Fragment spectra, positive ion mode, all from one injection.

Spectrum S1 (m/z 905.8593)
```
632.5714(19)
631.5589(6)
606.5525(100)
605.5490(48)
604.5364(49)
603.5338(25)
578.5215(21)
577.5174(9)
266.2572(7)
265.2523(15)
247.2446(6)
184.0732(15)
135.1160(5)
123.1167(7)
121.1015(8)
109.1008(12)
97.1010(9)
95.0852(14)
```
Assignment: Best ion formula, uncertain: C57H113N2O5+. This scan alone may not settle the call. tR 73.0 min.

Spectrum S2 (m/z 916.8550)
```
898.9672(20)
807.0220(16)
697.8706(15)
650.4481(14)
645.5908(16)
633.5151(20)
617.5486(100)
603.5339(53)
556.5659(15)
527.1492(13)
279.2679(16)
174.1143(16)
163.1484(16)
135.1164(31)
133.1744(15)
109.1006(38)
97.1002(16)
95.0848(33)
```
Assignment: Best ion formula, uncertain: C59H112NO5+. tR 72.9 min.

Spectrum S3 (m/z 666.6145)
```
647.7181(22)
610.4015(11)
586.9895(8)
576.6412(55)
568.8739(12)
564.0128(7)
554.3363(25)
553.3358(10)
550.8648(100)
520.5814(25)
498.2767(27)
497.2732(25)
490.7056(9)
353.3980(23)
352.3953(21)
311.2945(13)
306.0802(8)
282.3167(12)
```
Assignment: Best ion formula, uncertain: C45H80NO2+. This scan alone may not settle the call. tR 72.8 min.

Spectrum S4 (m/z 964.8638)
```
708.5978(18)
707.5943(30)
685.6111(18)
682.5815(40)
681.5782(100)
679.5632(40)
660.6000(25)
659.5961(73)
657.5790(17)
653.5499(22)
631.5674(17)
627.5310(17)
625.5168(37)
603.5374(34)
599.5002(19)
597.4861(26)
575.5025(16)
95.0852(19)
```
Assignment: Best ion formula, uncertain: C63H114NO5+. This scan alone may not settle the call. Estimated probability 0.73. tR 72.7 min.
Peak formulas, by exact mass: 95.0852 C7H11+; 575.5025 C37H67O4+; 597.4861 C39H65O4+; 599.5002 C39H67O4+; 603.5374 C42H69NO+•; 625.5168 C41H69O4+; 627.5310 C41H71O4+; 653.5499 C43H73O4+; 657.5790 C43H77O4+; 659.5961 C43H79O4+; 679.5632 C45H75O4+; 681.5782 C45H77O4+; 685.6111 C45H81O4+; 707.5943 C47H79O4+

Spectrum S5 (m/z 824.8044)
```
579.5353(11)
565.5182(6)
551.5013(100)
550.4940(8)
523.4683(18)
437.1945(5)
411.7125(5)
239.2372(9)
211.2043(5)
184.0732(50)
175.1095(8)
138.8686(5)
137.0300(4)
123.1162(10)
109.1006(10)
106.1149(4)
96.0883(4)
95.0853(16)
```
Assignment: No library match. Formula: undetermined. By mass alone: 123.1162 C9H15+, 109.1006 C8H13+, 95.0853 C7H11+. tR 72.8 min.

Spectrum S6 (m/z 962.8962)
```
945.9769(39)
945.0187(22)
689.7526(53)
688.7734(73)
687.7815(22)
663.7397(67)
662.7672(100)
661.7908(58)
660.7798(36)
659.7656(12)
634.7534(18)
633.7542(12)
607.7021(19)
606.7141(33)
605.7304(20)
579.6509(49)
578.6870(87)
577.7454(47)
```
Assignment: Best ion formula, uncertain: C61H118NO6+. The selected precursor is its M+2 isotope peak. tR 73.1 min.

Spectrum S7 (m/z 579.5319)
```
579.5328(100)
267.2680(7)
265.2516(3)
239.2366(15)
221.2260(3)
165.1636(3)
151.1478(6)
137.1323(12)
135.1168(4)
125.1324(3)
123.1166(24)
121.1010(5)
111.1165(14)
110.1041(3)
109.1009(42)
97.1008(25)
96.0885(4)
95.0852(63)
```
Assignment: Best ion formula, uncertain: C37H71O4+. tR 72.9 min.
Peak formulas, by exact mass: 95.0852 C7H11+; 97.1008 C7H13+; 109.1009 C8H13+; 111.1165 C8H15+; 121.1010 C9H13+; 123.1166 C9H15+; 125.1324 C9H17+; 135.1168 C10H15+; 137.1323 C10H17+; 151.1478 C11H19+; 165.1636 C12H21+; 221.2260 C16H29+; 239.2366 C16H31O+; 265.2516 C18H33O+; 267.2680 C18H35O+; 579.5328 C37H71O4+ precursor

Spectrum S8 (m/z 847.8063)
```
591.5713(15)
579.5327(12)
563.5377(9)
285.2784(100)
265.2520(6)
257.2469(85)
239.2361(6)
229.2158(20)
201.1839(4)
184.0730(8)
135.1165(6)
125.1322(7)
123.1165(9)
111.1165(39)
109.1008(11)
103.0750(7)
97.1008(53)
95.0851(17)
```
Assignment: Best ion formula, uncertain: C55H107O5+. tR 73.0 min.
Peak formulas, by exact mass: 95.0851 C7H11+; 97.1008 C7H13+; 103.0750 C5H11O2+; 109.1008 C8H13+; 111.1165 C8H15+; 123.1165 C9H15+; 125.1322 C9H17+; 135.1165 C10H15+; 201.1839 C12H25O2+; 229.2158 C14H29O2+; 239.2361 C16H31O+; 257.2469 C16H33O2+; 265.2520 C18H33O+; 285.2784 C18H37O2+; 563.5377 C37H71O3+; 579.5327 C37H71O4+; 591.5713 C39H75O3+

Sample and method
Source: Homo sapiens
Instrument: LTQ Orbitrap Velos
Time: 0 hours
Treatment: icMERS-CoV infection
Material: Calu-3 2B4 cells
Method: lipidomics, positive mode
Title: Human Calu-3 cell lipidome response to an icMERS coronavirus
